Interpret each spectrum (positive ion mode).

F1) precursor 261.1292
261.129 / 1000 C11H21N2O3S+ (precursor)
120.081 / 453 C8H10N+
86.096 / 249 C5H12N+
102.036 / 197 C4H8NS+
129.105 / 167 C6H13N2O+
84.080 / 127 C5H10N+
132.102 / 115 C6H14NO2+
215.125 / 94 C10H19N2OS+ (loss of CH2O2)
147.114 / 83 C6H15N2O2+
116.072 / 82 C5H10NO2+
172.081 / 74 C8H14NOS+ (loss of C3H7NO2)
158.097 / 73 C11H12N+
158.119 / 68 C8H16NO2+
181.131 / 55
Annotation: Ion formula probably C11H21N2O3S+. Estimated probability 0.57. Retention time: 159 s.

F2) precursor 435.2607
329.186 / 1000
185.168 / 507 C10H21N2O+
213.163 / 434
86.096 / 405 C5H12N+
329.685 / 258
227.105 / 188 C10H15N2O4+
433.249 / 168
215.143 / 152
435.261 / 145 C22H35N4O5+ (precursor)
199.109 / 139 C9H15N2O3+
120.083 / 136 C8H10N+
245.137 / 127
217.141 / 114
189.128 / 109 C13H17O+
Annotation: Ion formula probably C22H35N4O5+. This scan alone may not settle the call. Estimated probability 0.55. Retention time: 151 s.

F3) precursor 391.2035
391.202 / 1000 C16H31N4O5S+ (precursor)
86.096 / 728 C5H12N+
175.092 / 685 C7H15N2OS+
203.087 / 609
127.087 / 602 C6H11N2O+
189.125 / 484 C8H17N2O3+
143.119 / 478 C7H15N2O+
219.137 / 459 C9H19N2O4+
260.108 / 427 C10H18N3O3S+
148.099 / 303 C6H14NO3+
389.240 / 274
104.054 / 251 C4H10NS+
215.140 / 245 C10H19N2O3+
284.198 / 222 C14H26N3O3+
Annotation: Likely formula C16H30N4O5S ([M+H]+, ion C16H31N4O5S+). Estimated probability 0.76. Retention time: 149 s.
Candidates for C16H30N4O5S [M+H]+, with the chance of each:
- CCC(C)C(NC(=O)CNC(=O)C(CCSC)NC(=O)C(C)N)C(=O)O (in silico), p=0.06
- CCC(C)C(NC(=O)CNC(=O)C(CCSC)NC(=O)CCN)C(=O)O, p=0.06
- other, p=0.88

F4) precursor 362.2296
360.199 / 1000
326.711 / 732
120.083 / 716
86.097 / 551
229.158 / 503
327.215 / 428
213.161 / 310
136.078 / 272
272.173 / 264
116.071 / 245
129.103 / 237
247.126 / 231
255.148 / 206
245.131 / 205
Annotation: By mass alone: 116.071 C5H10NO2+, 86.097 C5H12N+. Commonly read as 86.097 (leucine or isoleucine immonium), though other structures fit. Retention time: 150 s.

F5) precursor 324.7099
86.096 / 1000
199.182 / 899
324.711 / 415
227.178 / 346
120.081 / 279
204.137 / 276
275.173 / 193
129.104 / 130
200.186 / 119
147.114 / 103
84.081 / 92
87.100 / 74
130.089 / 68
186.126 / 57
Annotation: By mass alone: 86.096 C5H12N+, 84.081 C5H10N+. Commonly read as 86.096 (leucine or isoleucine immonium), though other structures fit. Retention time: 161 s.

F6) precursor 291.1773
86.097 / 1000 C5H12N+
251.154 / 317
223.157 / 271
110.072 / 257
90.054 / 241 C3H8NO2+
291.174 / 119 C13H27N2O3S+ (precursor)
129.103 / 116 C6H13N2O+
84.044 / 107 C4H6NO+
147.114 / 107 C6H15N2O2+
178.138 / 97
224.141 / 96
244.173 / 78
132.086 / 76 C6H14NS+
120.080 / 75
Annotation: Ion formula probably C13H27N2O3S+. This scan alone may not settle the call. Estimated probability 0.53. Retention time: 144 s.

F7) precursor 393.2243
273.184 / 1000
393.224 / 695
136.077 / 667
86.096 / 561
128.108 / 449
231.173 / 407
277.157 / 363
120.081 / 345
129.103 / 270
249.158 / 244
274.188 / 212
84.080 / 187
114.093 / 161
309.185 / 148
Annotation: Mass differences fit C6H10O5 to 231.173. By mass alone: 114.093 C6H12NO+, 86.096 C5H12N+, 84.080 C5H10N+. Commonly read as 86.096 (leucine or isoleucine immonium), 84.080 (lysine or pipecolate immonium), though other structures fit. Formula candidates: C17H33N2O8+ (score 0.16, explains 89%). Retention time: 164 s.

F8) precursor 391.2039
391.202 / 1000 C16H31N4O5S+ (precursor)
86.096 / 803 C5H12N+
148.099 / 551 C6H14NO3+
260.108 / 539 C10H18N3O3S+
104.053 / 534 C4H10NS+
215.140 / 503 C10H19N2O3+
243.136 / 435 C11H19N2O4+
120.082 / 403 C8H10N+
127.088 / 362 C6H11N2O+
175.092 / 340 C7H15N2OS+
389.243 / 322
189.125 / 305 C8H17N2O3+
149.074 / 284 C5H13N2OS+
201.125 / 280 C9H17N2O3+
Annotation: Likely formula C16H30N4O5S ([M+H]+, ion C16H31N4O5S+). Estimated probability 0.84. Retention time: 148 s.
Candidates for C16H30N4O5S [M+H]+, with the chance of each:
- Met-Gln-Leu, CSCCC(N)C(=O)NC(CCC(N)=O)C(=O)NC(CC(C)C)C(=O)O, p=0.06
- Met-Gln-Ile, CCC(C)C(NC(=O)C(CCC(N)=O)NC(=O)C(N)CCSC)C(=O)O, p=0.05
- other, p=0.89

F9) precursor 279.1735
120.082 / 1000 C8H10N+
279.173 / 649 C15H23N2O3+ (precursor)
86.097 / 183 C5H12N+
132.104 / 101 C6H14NO2+
233.166 / 98 C14H21N2O+ (loss of CH2O2)
121.085 / 86
143.118 / 84 C7H15N2O+
Annotation: Tentatively H-Phe-Leu-OH, CC(C)CC(NC(=O)C(N)Cc1ccccc1)C(=O)O or a related isomer (C15H22N2O3, [M+H]+). Likely class: Carboxylic acids and derivatives. Estimated probability 0.53. Retention time: 150 s.

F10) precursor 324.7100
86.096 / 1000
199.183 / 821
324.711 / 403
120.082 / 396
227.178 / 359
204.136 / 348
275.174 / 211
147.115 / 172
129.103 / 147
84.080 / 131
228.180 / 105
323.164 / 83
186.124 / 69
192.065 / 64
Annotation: By mass alone: 120.082 C8H10N+, 86.096 C5H12N+, 84.080 C5H10N+. Commonly read as 120.082 (phenylalanine immonium), 86.096 (leucine or isoleucine immonium), though other structures fit. Retention time: 162 s.

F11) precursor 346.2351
187.146 / 1000 C9H19N2O2+
215.139 / 594 C10H19N2O3+
86.096 / 529 C5H12N+
346.235 / 293 C16H32N3O5+ (precursor)
233.152 / 289 C10H21N2O4+
199.181 / 137 C11H23N2O+
132.102 / 125 C6H14NO2+
129.103 / 117 C6H13N2O+
216.147 / 116
227.176 / 103 C12H23N2O2+
199.145 / 96 C10H19N2O2+
344.217 / 86
120.082 / 85 C8H10N+
147.113 / 85 C6H15N2O2+
Annotation: Tentatively Ile-Thr-Leu, CCC(C)C(N)C(=O)NC(C(=O)NC(CC(C)C)C(=O)O)C(C)O or a related isomer (C16H31N3O5, [M+H]+). Likely class: Polypeptides. Estimated probability 0.50. Retention time: 161 s.

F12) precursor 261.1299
261.129 / 1000 C11H21N2O3S+ (precursor)
120.081 / 352 C8H10N+
102.036 / 234 C4H8NS+
215.127 / 173
132.104 / 166 C6H14NO2+
139.112 / 149 C9H15O+
86.095 / 127
84.080 / 105 C5H10N+
205.106 / 88
172.082 / 78 C8H14NOS+ (loss of C3H7NO2)
158.121 / 76
129.102 / 72 C6H13N2O+
85.009 / 71
255.143 / 68
Annotation: Ion formula probably C11H21N2O3S+. This scan alone may not settle the call. Estimated probability 0.69. Retention time: 156 s.

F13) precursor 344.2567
342.240 / 1000
229.157 / 904 C11H21N2O3+
86.096 / 769 C5H12N+
227.177 / 596 C12H23N2O2+
199.183 / 396 C11H23N2O+
213.161 / 380 C11H21N2O2+
215.139 / 328 C10H19N2O3+
344.254 / 312 C17H34N3O4+ (precursor)
185.168 / 229
187.146 / 223 C9H19N2O2+
233.152 / 200 C10H21N2O4+
230.160 / 184
183.151 / 179 C10H19N2O+
211.143 / 179 C11H19N2O2+
Annotation: Ion formula C17H34N3O4+; adduct and structure open. Estimated probability 1.00. Retention time: 164 s.

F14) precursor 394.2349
136.077 / 1000 C8H10NO+
273.184 / 642 C13H25N2O4+
277.157 / 627 C15H21N2O3+
249.162 / 522 C14H21N2O2+
86.096 / 406 C5H12N+
394.230 / 387
120.081 / 368 C8H10N+
128.108 / 310 C7H14NO+
129.105 / 240 C6H13N2O+
231.174 / 235
263.141 / 196 C14H19N2O3+
277.122 / 177 C14H17N2O4+
235.146 / 122 C13H19N2O2+
181.100 / 111 C9H13N2O2+
Annotation: Tentatively Tyr-Val-Ile, CCC(C)C(NC(=O)C(NC(=O)C(N)Cc1ccc(O)cc1)C(C)C)C(=O)O or a related isomer (C20H31N3O5, [M+H]+). Estimated probability 0.50. Retention time: 161 s.

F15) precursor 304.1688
159.093 / 1000 C10H11N2+
287.140 / 765 C16H19N2O3+ (loss of NH3)
304.169 / 764 C16H22N3O3+ (precursor)
185.130 / 729 C9H17N2O2+
157.135 / 605 C8H17N2O+
86.097 / 451 C5H12N+
188.073 / 446 C11H10NO2+
144.082 / 353 C10H10N+
132.082 / 314 C9H10N+
288.148 / 290
170.063 / 277
120.082 / 207 C8H10N+
130.065 / 190 C9H8N+
205.100 / 186 C11H13N2O2+ (loss of C5H9NO)
Annotation: Tentatively Val-trp, CC(C)C(N)C(=O)NC(Cc1c[nH]c2ccccc12)C(=O)O or a related isomer (C16H21N3O3, [M+H]+). This scan alone may not settle the call. Estimated probability 0.54. Retention time: 143 s.
Candidates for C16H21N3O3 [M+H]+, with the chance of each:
- Val-trp, CC(C)C(N)C(=O)NC(Cc1c[nH]c2ccccc12)C(=O)O, p=0.22
- 2-(2-aminopentanoylamino)-3-(1H-indol-3-yl)propanoic acid, CCCC(N)C(=O)NC(Cc1c[nH]c2ccccc12)C(=O)O, p=0.14
- tryptophylvaline, CC(C)C(NC(=O)C(N)Cc1c[nH]c2ccccc12)C(=O)O, p=0.03
- other, p=0.61

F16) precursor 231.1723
160.136 / 1000 C8H18NO2+ (loss of C3H5NO)
231.173 / 877 C11H23N2O3+ (precursor)
86.096 / 754 C5H12N+
185.131 / 284 C9H17N2O2+ (loss of C2H6O)
215.115 / 265
184.173 / 212
161.134 / 183
157.137 / 181
213.151 / 157
195.141 / 133
85.030 / 106 C4H5O2+
118.085 / 99
170.101 / 92
138.093 / 87 C8H12NO+ (loss of C3H11NO2)
Annotation: Likely formula C11H22N2O3 ([M+H]+, ion C11H23N2O3+). Likely class: Carboxylic acids and derivatives. Estimated probability 0.84. Retention time: 164 s.
Candidates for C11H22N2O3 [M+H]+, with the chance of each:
- ethyl 2-[[(2S)-2-aminopropanoyl]amino]-3-methylpentanoate, CCOC(=O)C(NC(=O)C(C)N)C(C)CC, p=0.10
- other, p=0.90

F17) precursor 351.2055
123.056 / 1000 C6H7N2O+
236.141 / 664 C12H18N3O2+
120.082 / 661 C8H10N+
261.162 / 557 C15H21N2O2+ (loss of C2H6N2O2)
351.204 / 484 C17H27N4O4+ (precursor)
86.097 / 432 C5H12N+
233.166 / 414 C14H21N2O+
136.077 / 303 C8H10NO+
129.103 / 99 C6H13N2O+
207.114 / 92 C11H15N2O2+
237.146 / 91
203.139 / 85 C9H19N2O3+
208.146 / 79 C11H18N3O+
262.162 / 74
Annotation: Likely formula C17H26N4O4 ([M+H]+, ion C17H27N4O4+). This scan alone may not settle the call. Estimated probability 0.73. Retention time: 148 s.

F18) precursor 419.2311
419.231 / 1000 C21H31N4O5+ (precursor)
86.096 / 412 C5H12N+
272.163 / 346 C12H22N3O4+
417.268 / 267
169.135 / 239 C9H17N2O+
245.132 / 227
187.146 / 218 C9H19N2O2+
120.081 / 217 C8H10N+
197.132 / 190 C15H17+
233.150 / 166 C10H21N2O4+
215.143 / 162
217.136 / 159 C13H17N2O+
136.078 / 145 C8H10NO+
129.103 / 93 C6H13N2O+
Annotation: Likely formula C21H30N4O5 ([M+H]+, ion C21H31N4O5+). Estimated probability 0.80. Retention time: 153 s.
Candidates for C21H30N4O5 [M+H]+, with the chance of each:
- CC(C)C(NC(=O)C1CCCN1C(=O)C(N)Cc1ccccc1)C(=O)NCC(=O)O (in silico), p=0.13
- other, p=0.87

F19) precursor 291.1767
86.097 / 1000 C5H12N+
251.151 / 506
90.055 / 344 C3H8NO2+
110.072 / 333
223.159 / 271
244.165 / 242
84.045 / 194 C4H6NO+
201.125 / 154 C9H17N2O3+ (loss of C4H10S)
166.060 / 150
120.082 / 145 C8H10N+
147.116 / 140
138.067 / 127
187.147 / 123 C9H19N2O2+
203.145 / 122
Annotation: Ion formula probably C13H27N2O3S+. This scan alone may not settle the call. Estimated probability 0.61. Retention time: 146 s.

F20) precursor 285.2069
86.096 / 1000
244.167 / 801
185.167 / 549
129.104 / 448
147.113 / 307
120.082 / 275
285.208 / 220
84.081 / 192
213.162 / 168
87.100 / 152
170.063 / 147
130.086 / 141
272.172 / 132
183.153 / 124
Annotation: By mass alone: 120.082 C8H10N+, 86.096 C5H12N+, 84.081 C5H10N+. Commonly read as 120.082 (phenylalanine immonium), 86.096 (leucine or isoleucine immonium), 84.081 (lysine or pipecolate immonium), though other structures fit. Retention time: 147 s.

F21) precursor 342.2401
229.156 / 1000 C11H21N2O3+
342.241 / 727 C17H32N3O4+ (precursor)
86.096 / 354 C5H12N+
116.071 / 140 C5H10NO2+
199.182 / 111 C11H23N2O+
227.181 / 107
211.147 / 89 C11H19N2O2+
230.159 / 70
183.150 / 67 C10H19N2O+
340.175 / 66
120.080 / 57 C8H10N+
199.143 / 54
227.139 / 54 C11H19N2O3+
187.145 / 52 C9H19N2O2+
Annotation: [M+H]+ of C17H31N3O4; probably diprotin A, CCC(C)C(N)C(=O)N1CCCC1C(=O)NC(C(=O)O)C(C)CC or a near isomer. Estimated probability 0.90. Retention time: 160 s.
Candidates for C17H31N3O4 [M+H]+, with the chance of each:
- diprotin A, CCC(C)C(N)C(=O)N1CCCC1C(=O)NC(C(=O)O)C(C)CC, p=0.31
- Leu-Pro-Ile, CCC(C)C(NC(=O)C1CCCN1C(=O)C(N)CC(C)C)C(=O)O, p=0.06
- Ile-Pro-Leu, CCC(C)C(N)C(=O)N1CCCC1C(=O)NC(CC(C)C)C(=O)O, p=0.04
- Leu-Pro-Leu, CC(C)CC(N)C(=O)N1CCCC1C(=O)NC(CC(C)C)C(=O)O, p=0.03
- other, p=0.56

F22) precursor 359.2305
120.081 / 1000 C8H10N+
247.144 / 767
86.096 / 644 C5H12N+
263.141 / 531 C14H19N2O3+ (loss of C2H12N2O2)
116.071 / 482 C5H10NO2+
201.127 / 387 C14H17O+
229.123 / 355
228.136 / 294 C10H18N3O3+
200.142 / 281
359.231 / 238 C16H31N4O5+ (precursor)
230.121 / 231 C14H16NO2+
132.102 / 184 C6H14NO2+
217.137 / 182
245.133 / 174
Annotation: Ion formula probably C16H31N4O5+. Estimated probability 0.59. Retention time: 164 s.

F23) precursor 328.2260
213.163 / 1000 C11H21N2O2+
328.226 / 970 C16H30N3O4+ (precursor)
199.146 / 752 C10H19N2O2+
86.096 / 534 C5H12N+
116.071 / 459 C5H10NO2+
229.157 / 407 C11H21N2O3+ (loss of C5H9NO)
171.151 / 374 C9H19N2O+
185.169 / 203
311.163 / 188
196.137 / 143
132.104 / 142 C6H14NO2+
326.208 / 132
231.171 / 120 C11H23N2O3+ (loss of C5H7NO)
200.148 / 89
Annotation: Tentatively Ile-Val-Pro, CCC(C)C(N)C(=O)NC(C(=O)N1CCCC1C(=O)O)C(C)C or a related isomer (C16H29N3O4, [M+H]+). Estimated probability 0.50. Retention time: 150 s.

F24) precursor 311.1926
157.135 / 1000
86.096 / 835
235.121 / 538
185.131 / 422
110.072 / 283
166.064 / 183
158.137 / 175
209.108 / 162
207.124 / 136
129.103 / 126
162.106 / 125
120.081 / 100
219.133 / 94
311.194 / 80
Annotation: By mass alone: 86.096 C5H12N+. Commonly read as 86.096 (leucine or isoleucine immonium), though other structures fit. Retention time: 157 s.

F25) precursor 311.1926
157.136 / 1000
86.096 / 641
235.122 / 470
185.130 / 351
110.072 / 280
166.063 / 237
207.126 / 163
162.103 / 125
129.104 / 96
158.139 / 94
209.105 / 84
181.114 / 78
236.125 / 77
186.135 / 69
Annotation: By mass alone: 157.136 C8H17N2O+, 129.104 C6H13N2O+, 86.096 C5H12N+. Commonly read as 86.096 (leucine or isoleucine immonium), though other structures fit. Retention time: 155 s.

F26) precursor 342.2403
229.157 / 1000 C11H21N2O3+
342.239 / 860 C17H32N3O4+ (precursor)
86.096 / 497 C5H12N+
227.179 / 285 C12H23N2O2+
230.160 / 211
199.183 / 179 C11H23N2O+
120.082 / 164 C8H10N+
211.146 / 155 C11H19N2O2+
183.150 / 120 C10H19N2O+
116.072 / 91 C5H10NO2+
340.168 / 80
136.074 / 75 C3H10N3O3+
84.081 / 66 C5H10N+
129.102 / 66 C6H13N2O+
Annotation: [M+H]+ of C17H31N3O4; probably diprotin A, CCC(C)C(N)C(=O)N1CCCC1C(=O)NC(C(=O)O)C(C)CC or a near isomer. Likely class: Carboxylic acids and derivatives. Estimated probability 0.90. Retention time: 159 s.
Candidates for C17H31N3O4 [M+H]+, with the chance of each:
- diprotin A, CCC(C)C(N)C(=O)N1CCCC1C(=O)NC(C(=O)O)C(C)CC, p=0.31
- Leu-Pro-Ile, CCC(C)C(NC(=O)C1CCCN1C(=O)C(N)CC(C)C)C(=O)O, p=0.06
- Ile-Pro-Leu, CCC(C)C(N)C(=O)N1CCCC1C(=O)NC(CC(C)C)C(=O)O, p=0.04
- Leu-Pro-Leu, CC(C)CC(N)C(=O)N1CCCC1C(=O)NC(CC(C)C)C(=O)O, p=0.03
- other, p=0.56

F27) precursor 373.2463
86.096 / 1000 C5H12N+
132.103 / 676 C6H14NO2+
373.247 / 573 C17H33N4O5+ (precursor)
197.131 / 452 C10H17N2O2+
215.140 / 333 C10H19N2O3+
243.137 / 331
242.151 / 316 C11H20N3O3+
356.222 / 311 C17H30N3O5+ (loss of NH3)
196.146 / 251 C10H18N3O+
355.233 / 230 C17H31N4O4+ (loss of H2O)
214.156 / 147 C10H20N3O2+
129.104 / 134 C6H13N2O+
101.072 / 101 C4H9N2O+
225.123 / 99 C11H17N2O3+
Annotation: Tentatively Gln-Leu-Ile, CCC(C)C(NC(=O)C(CC(C)C)NC(=O)C(N)CCC(N)=O)C(=O)O or a related isomer (C17H32N4O5, [M+H]+). Estimated probability 0.51. Retention time: 159 s.

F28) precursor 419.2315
419.232 / 1000 C21H31N4O5+ (precursor)
86.096 / 498 C5H12N+
120.082 / 299 C8H10N+
417.269 / 273
272.164 / 261
417.232 / 258
217.136 / 222 C13H17N2O+
169.138 / 221
187.145 / 204 C9H19N2O2+
215.141 / 193 C10H19N2O3+
245.131 / 191 C14H17N2O2+
233.152 / 177 C10H21N2O4+
197.130 / 168 C10H17N2O2+
286.178 / 166 C13H24N3O4+
Annotation: Likely formula C21H30N4O5 ([M+H]+, ion C21H31N4O5+). This scan alone may not settle the call. Estimated probability 0.78. Retention time: 155 s.
Candidates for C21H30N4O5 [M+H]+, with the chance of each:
- CC(C)C(NC(=O)C1CCCN1C(=O)C(N)Cc1ccccc1)C(=O)NCC(=O)O (in silico), p=0.10
- other, p=0.90

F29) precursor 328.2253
328.225 / 1000 C16H30N3O4+ (precursor)
215.141 / 560 C10H19N2O3+
213.162 / 139 C11H21N2O2+
136.077 / 134 C8H10NO+
211.146 / 120 C11H19N2O2+
229.157 / 118 C11H21N2O3+ (loss of C5H9NO)
86.096 / 118 C5H12N+
183.151 / 71 C10H19N2O+
116.071 / 60 C5H10NO2+
216.143 / 53
169.135 / 53 C9H17N2O+
197.132 / 49
185.167 / 38 C10H21N2O+
326.189 / 25
Annotation: Tentatively Ile-Pro-Val, CCC(C)C(N)C(=O)N1CCCC1C(=O)NC(C(=O)O)C(C)C or a related isomer (C16H29N3O4, [M+H]+). Estimated probability 0.51. Retention time: 143 s.
Candidates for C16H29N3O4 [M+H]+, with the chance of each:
- Ile-Pro-Val, CCC(C)C(N)C(=O)N1CCCC1C(=O)NC(C(=O)O)C(C)C, p=0.14
- Leu-Pro-Val, CC(C)CC(N)C(=O)N1CCCC1C(=O)NC(C(=O)O)C(C)C, p=0.06
- Leu-Val-Pro, CC(C)CC(N)C(=O)NC(C(=O)N1CCCC1C(=O)O)C(C)C, p=0.03
- other, p=0.77

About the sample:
Species: Mus musculus
Acquired on: maXis
Preparation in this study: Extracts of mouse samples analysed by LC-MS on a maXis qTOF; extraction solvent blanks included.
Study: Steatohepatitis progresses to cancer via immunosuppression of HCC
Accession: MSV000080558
